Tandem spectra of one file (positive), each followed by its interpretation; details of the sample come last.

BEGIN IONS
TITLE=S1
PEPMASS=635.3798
635.3784 18 C31H51N6O8+ (precursor)
619.3215 2
605.3536 6
604.3531 31
603.3524 100 C30H47N6O7+ (CH4O lost)
587.3466 2
586.3457 18
585.3401 55 C30H45N6O6+ (CH6O2 lost)
544.3208 4
543.3187 13 C29H43N4O6+ (C2H8N2O2 lost)
309.1928 7 C15H25N4O3+
308.2073 4
291.1828 5
267.1900 7
266.1868 38 C14H24N3O2+
250.1449 3
221.1653 4
142.0983 3
140.1064 11 C8H14NO+
END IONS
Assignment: Tentative composition C31H51N6O8+. Confidence 0.65. Retention 599 s.

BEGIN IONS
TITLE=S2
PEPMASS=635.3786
635.3752 16 C31H51N6O8+ (precursor)
633.3604 3
605.3591 5
604.3535 32
603.3512 100 C30H47N6O7+ (CH4O lost)
602.3350 9
601.3359 15 C30H45N6O7+ (CH6O lost)
587.3483 4
586.3428 21
585.3384 68 C30H45N6O6+ (CH6O2 lost)
584.3274 7
583.3248 10 C30H43N6O6+ (CH8O2 lost)
544.3223 3
543.3190 12 C29H43N4O6+ (C2H8N2O2 lost)
541.3016 3
445.2378 8
309.1916 5
308.2070 5
291.1825 4
278.1391 5
266.1870 16 C14H24N3O2+
264.1733 4
250.1440 7 C14H20NO3+
221.1644 3
142.0983 4
141.1125 8
140.1066 46 C8H14NO+
138.0911 6 C8H12NO+
END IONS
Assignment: Tentative composition C31H51N6O8+. Confidence 0.65. Retention 559 s.

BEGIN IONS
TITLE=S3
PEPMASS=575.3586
575.3558 100 C29H47N6O6+ (precursor)
298.2260 4 C19H28N3+
282.2009 3
281.1975 17 C14H25N4O2+
141.1127 4
140.1075 12 C8H14NO+
END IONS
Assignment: Tentative composition C29H47N6O6+. Confidence 0.72. Retention 592 s.

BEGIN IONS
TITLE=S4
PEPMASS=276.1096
186.0756 4 C8H12NO4+ (C3H6O3 lost)
168.0652 10 C8H10NO3+ (C3H8O4 lost)
144.0650 30 C6H10NO3+ (C5H8O4 lost)
139.0574 10
138.0548 100 C7H8NO2+ (C4H10O5 lost)
126.0547 19 C6H8NO2+ (C5H10O5 lost)
120.0805 11 C8H10N+ (C3H8O7 lost)
98.0609 8 C5H8NO+ (C6H10O6 lost)
96.0444 6 C5H6NO+ (C6H12O6 lost)
END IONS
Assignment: [M+H-H2O]+ of C11H19NO8, probably N-Acetylmuramic Acid, CC(=O)NC1C(O)OC(CO)C(O)C1OC(C)C(=O)O. Likely class: Organooxygen compounds. Confidence 0.76. Retention 237 s.
Chance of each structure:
- N-Acetylmuramic Acid, CC(=O)NC1C(O)OC(CO)C(O)C1OC(C)C(=O)O as [M+H-H2O]+ 76%
- CC(O)=NC1C2OCC(O2)C(O)C1OC(C)C(=O)O as [M+H]+ 13%
- something else 11%

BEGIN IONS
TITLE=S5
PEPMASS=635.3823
635.3771 17 C31H51N6O8+ (precursor)
605.3583 4
604.3537 32
603.3510 100 C30H47N6O7+ (CH4O lost)
602.3436 2
601.3358 3
586.3442 18
585.3397 54 C30H45N6O6+ (CH6O2 lost)
583.3232 3
544.3208 5
543.3197 13 C29H43N4O6+ (C2H8N2O2 lost)
309.1936 7
308.2091 5
291.1804 5
267.1889 5
266.1870 40 C14H24N3O2+
250.1439 4
221.1646 4 C13H21N2O+
142.0968 3
140.1065 10 C8H14NO+
END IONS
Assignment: Tentative composition C31H51N6O8+. Confidence 0.65. Retention 591 s.

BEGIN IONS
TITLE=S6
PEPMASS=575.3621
575.3561 100 C29H47N6O6+ (precursor)
544.2782 4
526.2721 3
298.2263 4 C19H28N3+
282.2001 4
281.1968 16
250.1440 3 C14H20NO3+
140.1069 4 C8H14NO+
END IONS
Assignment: Tentative composition C29H47N6O6+. This scan alone may not settle the call. Confidence 0.68. Retention 600 s.

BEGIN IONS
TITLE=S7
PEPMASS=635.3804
635.3774 16 C31H51N6O8+ (precursor)
633.3656 4
605.3577 5
604.3548 31
603.3509 100 C30H47N6O7+ (CH4O lost)
602.3382 12
601.3354 16 C30H45N6O7+ (CH6O lost)
587.3430 2
586.3445 21
585.3408 65 C30H45N6O6+ (CH6O2 lost)
584.3265 8
583.3275 14
544.3228 5
543.3196 14 C29H43N4O6+ (C2H8N2O2 lost)
541.3080 3
445.2352 3
309.1927 6 C15H25N4O3+
308.2086 3
291.1818 5 C15H23N4O2+
278.1398 4
267.1906 3
266.1876 24 C16H26O3+•
264.1713 5 C14H22N3O2+
250.1427 5 C14H20NO3+
221.1640 3
141.1110 3
140.1071 30 C8H14NO+
138.0907 6 C8H12NO+
END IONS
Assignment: Tentative composition C31H51N6O8+. Confidence 0.65. Retention 575 s.

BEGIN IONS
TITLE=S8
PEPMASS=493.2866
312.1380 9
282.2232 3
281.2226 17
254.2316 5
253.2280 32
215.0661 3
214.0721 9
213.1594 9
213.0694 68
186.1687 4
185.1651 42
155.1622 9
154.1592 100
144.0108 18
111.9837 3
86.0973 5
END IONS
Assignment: By mass alone: 154.1592 C10H20N+. Tentative formulas, best first: C25H41N4O4S+, score 0.11. Retention 748 s.

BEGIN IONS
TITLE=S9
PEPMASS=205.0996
189.0746 5
188.0705 31 C11H10NO2+ (NH3 lost)
170.0594 11 C11H8NO+ (H2O + NH3 lost)
159.0907 10 C10H11N2+ tryptophan immonium
147.0636 10
146.0599 100 C9H8NO+ (C2H5NO lost)
145.0831 3
144.0808 28 C10H10N+ (CH3NO2 lost)
143.0727 5
142.0641 5 C10H8N+ (CH5NO2 lost)
132.0813 12 C9H10N+ (piece *Cc1c[nH]c2ccccc12)
130.0644 4
118.0648 32 C8H8N+ (piece *c1c[nH]c2ccccc12)
117.0701 4 C9H9+ (C2H4N2O2 lost)
END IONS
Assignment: [M+H]+ of C11H12N2O2, probably Tryptophan, NC(Cc1c[nH]c2ccccc12)C(=O)O. Confidence 0.83. Retention 297 s.
Chance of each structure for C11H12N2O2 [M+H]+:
- Tryptophan, NC(Cc1c[nH]c2ccccc12)C(=O)O 83%
- something else 17%

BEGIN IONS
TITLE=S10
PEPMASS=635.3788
635.3777 14 C31H51N6O8+ (precursor)
605.3610 5
604.3531 31
603.3495 100 C30H47N6O7+ (CH4O lost)
602.3375 20
601.3357 24 C30H45N6O7+ (CH6O lost)
586.3444 23
585.3413 67 C30H45N6O6+ (CH6O2 lost)
584.3267 10
583.3257 18 C30H43N6O6+ (CH8O2 lost)
543.3190 12 C29H43N4O6+ (C2H8N2O2 lost)
541.3034 4 C29H41N4O6+ (C2H10N2O2 lost)
445.2352 5
309.1926 6 C15H25N4O3+
308.2068 4
278.1400 7
266.1866 13 C14H24N3O2+
264.1712 7 C14H22N3O2+
250.1451 6
141.1106 7
140.1064 48 C8H14NO+
138.0914 8 C8H12NO+
END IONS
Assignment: Tentative composition C31H51N6O8+. Confidence 0.65. Retention 546 s.

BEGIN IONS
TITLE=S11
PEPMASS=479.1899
205.0892 5
204.0863 48 C8H14NO5+
187.0795 5
186.0761 42 C8H12NO4+
169.0704 5
168.0653 52 C8H10NO3+
144.0650 21 C6H10NO3+
139.0584 7
138.0546 100 C7H8NO2+
126.0544 26 C6H8NO2+
98.0609 4
END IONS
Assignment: [M+H-H2O]+ of C19H32N2O13; probably (NAG)(NAM)-None, CC(=O)NC1C(OC2C(CO)OC(O)C(NC(C)=O)C2OC(C)C(=O)O)OC(CO)C(O)C1O or a near isomer. Likely class: Organooxygen compounds. Confidence 0.82. Retention 242 s.
Chance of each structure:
- (NAG)(NAM)-None, CC(=O)NC1C(OC2C(CO)OC(O)C(NC(C)=O)C2OC(C)C(=O)O)OC(CO)C(O)C1O as [M+H-H2O]+ 48%
- (NAG)(anNAM)-None, CC(=O)NC1C(OC2C3COC(O3)C(NC(C)=O)C2OC(C)C(=O)O)OC(CO)C(O)C1O as [M+H]+ 7%
- beta-MurNAc-(1->4)-GlcpNAc, CC(=O)NC1C(O)OC(CO)C(OC2OC(CO)C(O)C(OC(C)C(=O)O)C2NC(C)=O)C1O as [M+H-H2O]+ 7%
- CC(=O)NC1C(OC(=O)C(C)OC2C(O)C(CO)OC(O)C2NC(C)=O)OC(CO)C(O)C1O as [M+H-H2O]+ 3%
- something else 35%

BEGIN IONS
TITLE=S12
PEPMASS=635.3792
635.3770 15 C31H51N6O8+ (precursor)
633.3594 3
605.3527 5
604.3514 32
603.3511 100 C30H47N6O7+ (CH4O lost)
602.3367 12
601.3376 20
587.3450 4
586.3439 23
585.3402 64 C30H45N6O6+ (CH6O2 lost)
584.3262 7
583.3243 11 C30H43N6O6+ (CH8O2 lost)
544.3278 3
543.3188 12 C29H43N4O6+ (C2H8N2O2 lost)
445.2321 5 C24H33N2O6+ (C7H18N4O2 lost)
309.1917 5
291.1802 3
278.1399 4
267.1896 3
266.1865 15 C14H24N3O2+
264.1713 5 C14H22N3O2+
250.1431 5 C14H20NO3+
142.0962 3
141.1121 5
140.1069 47 C8H14NO+
138.0917 8 C8H12NO+
END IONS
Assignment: Tentative composition C31H51N6O8+. Confidence 0.65. Retention 553 s.

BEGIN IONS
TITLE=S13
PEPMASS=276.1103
186.0762 5 C8H12NO4+ (C3H6O3 lost)
168.0651 11 C8H10NO3+ (C3H8O4 lost)
144.0655 34 C6H10NO3+ (C5H8O4 lost)
139.0586 9
138.0548 100 C7H8NO2+ (C4H10O5 lost)
126.0545 28 C6H8NO2+ (C5H10O5 lost)
109.0284 5 C6H5O2+ (C5H13NO5 lost)
98.0596 6 C5H8NO+ (C6H10O6 lost)
96.0449 8 C5H6NO+ (C6H12O6 lost)
END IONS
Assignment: [M+H-H2O]+ of C11H19NO8, probably N-Acetylmuramic Acid, CC(=O)NC1C(O)OC(CO)C(O)C1OC(C)C(=O)O. Likely class: Organooxygen compounds. Confidence 0.77. Retention 227 s.
Chance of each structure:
- N-Acetylmuramic Acid, CC(=O)NC1C(O)OC(CO)C(O)C1OC(C)C(=O)O as [M+H-H2O]+ 77%
- CC(O)=NC1C2OCC(O2)C(O)C1OC(C)C(=O)O as [M+H]+ 13%
- something else 10%

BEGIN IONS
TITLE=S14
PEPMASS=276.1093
186.0761 5 C8H12NO4+ (C3H6O3 lost)
168.0658 9 C8H10NO3+ (C3H8O4 lost)
144.0656 33 C6H10NO3+ (C5H8O4 lost)
139.0567 9
138.0546 100 C7H8NO2+ (C4H10O5 lost)
126.0553 23 C6H8NO2+ (C5H10O5 lost)
98.0602 6 C5H8NO+ (C6H10O6 lost)
96.0443 9 C5H6NO+ (C6H12O6 lost)
END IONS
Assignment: [M+H-H2O]+ of C11H19NO8, probably N-Acetylmuramic Acid, CC(=O)NC1C(O)OC(CO)C(O)C1OC(C)C(=O)O. Likely class: Organooxygen compounds. Confidence 0.77. Retention 210 s.
Chance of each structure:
- N-Acetylmuramic Acid, CC(=O)NC1C(O)OC(CO)C(O)C1OC(C)C(=O)O as [M+H-H2O]+ 77%
- CC(O)=NC1C2OCC(O2)C(O)C1OC(C)C(=O)O as [M+H]+ 13%
- something else 10%

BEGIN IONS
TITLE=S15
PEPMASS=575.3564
575.3561 100 C29H47N6O6+ (precursor)
573.3381 4
544.2818 6
298.2221 4 C14H28N5O2+
282.2004 3
281.1977 13 C14H25N4O2+
141.1125 6
140.1073 14 C8H14NO+
END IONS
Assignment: Tentative composition C29H47N6O6+. This scan alone may not settle the call. Confidence 0.68. Retention 583 s.

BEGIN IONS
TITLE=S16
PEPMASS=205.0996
189.0744 5
188.0704 32 C11H10NO2+ (NH3 lost)
170.0593 9 C11H8NO+ (H2O + NH3 lost)
159.0916 10 C10H11N2+ tryptophan immonium
147.0632 11
146.0603 100 C9H8NO+ (C2H5NO lost)
144.0811 30 C10H10N+ (CH3NO2 lost)
143.0730 8
142.0660 8
132.0809 14 C9H10N+ (piece *Cc1c[nH]c2ccccc12)
130.0659 5 C9H8N+ indolylmethyl (quinolinium)
118.0647 36 C8H8N+ (piece *c1c[nH]c2ccccc12)
115.0539 4
END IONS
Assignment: [M+H]+ of C11H12N2O2, probably Tryptophan, NC(Cc1c[nH]c2ccccc12)C(=O)O. Confidence 0.83. Retention 307 s.
Chance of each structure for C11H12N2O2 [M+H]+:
- Tryptophan, NC(Cc1c[nH]c2ccccc12)C(=O)O 83%
- something else 17%

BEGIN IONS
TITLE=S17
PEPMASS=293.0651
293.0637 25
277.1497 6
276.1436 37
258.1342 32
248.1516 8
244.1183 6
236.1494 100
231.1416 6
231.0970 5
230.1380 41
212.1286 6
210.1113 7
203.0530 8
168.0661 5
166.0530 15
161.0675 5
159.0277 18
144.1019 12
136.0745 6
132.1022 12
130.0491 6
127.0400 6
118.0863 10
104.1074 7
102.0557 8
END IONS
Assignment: By mass alone: 144.1019 C7H14NO2+, 132.1022 C6H14NO2+, 130.0491 C5H8NO3+, 118.0863 C5H12NO2+, 102.0557 C4H8NO2+. Retention 144 s.

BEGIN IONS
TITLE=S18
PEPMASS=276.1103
186.0763 5 C8H12NO4+ (C3H6O3 lost)
168.0657 11 C8H10NO3+ (C3H8O4 lost)
144.0653 30 C6H10NO3+ (C5H8O4 lost)
139.0582 10
138.0547 100 C7H8NO2+ (C4H10O5 lost)
127.0393 5 C6H7O3+ (C5H11NO4 lost)
126.0554 27 C6H8NO2+ (C5H10O5 lost)
109.0275 4 C6H5O2+ (C5H13NO5 lost)
98.0597 6 C5H8NO+ (C6H10O6 lost)
96.0442 10 C5H6NO+ (C6H12O6 lost)
END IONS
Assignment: [M+H-H2O]+ of C11H19NO8, probably N-Acetylmuramic Acid, CC(=O)NC1C(O)OC(CO)C(O)C1OC(C)C(=O)O. Confidence 0.77. Retention 220 s.
Chance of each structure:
- N-Acetylmuramic Acid, CC(=O)NC1C(O)OC(CO)C(O)C1OC(C)C(=O)O as [M+H-H2O]+ 77%
- CC(O)=NC1C2OCC(O2)C(O)C1OC(C)C(=O)O as [M+H]+ 13%
- something else 10%

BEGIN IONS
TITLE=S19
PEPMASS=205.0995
189.0737 4
188.0706 29 C11H10NO2+ (NH3 lost)
170.0597 10 C11H8NO+ (H2O + NH3 lost)
159.0921 12 C10H11N2+ tryptophan immonium
147.0626 10
146.0601 100 C9H8NO+ (C2H5NO lost)
144.0808 22 C10H10N+ (CH3NO2 lost)
143.0720 6
142.0645 5 C10H8N+ (CH5NO2 lost)
132.0810 10 C9H10N+ (piece *Cc1c[nH]c2ccccc12)
130.0650 4
118.0647 34 C8H8N+ (piece *c1c[nH]c2ccccc12)
117.0693 4
END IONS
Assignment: [M+H]+ of C11H12N2O2, probably Tryptophan, NC(Cc1c[nH]c2ccccc12)C(=O)O. Confidence 0.83. Retention 329 s.
Chance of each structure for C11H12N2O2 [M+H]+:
- Tryptophan, NC(Cc1c[nH]c2ccccc12)C(=O)O 83%
- something else 17%

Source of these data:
Source given for the study: freshwater phytoplankton environmental sample
MS platform: impact
Setting: eutrophic fishpond
Extract: 75% methanol in water
Method: C18 reversed-phase, ESI positive, Bruker Impact HD QTOF
Material: plankton net biomass from pond surface water
Study: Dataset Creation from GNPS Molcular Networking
Keywords: cyanobacteria, cyanopeptides, eutrophication, harmful bloom
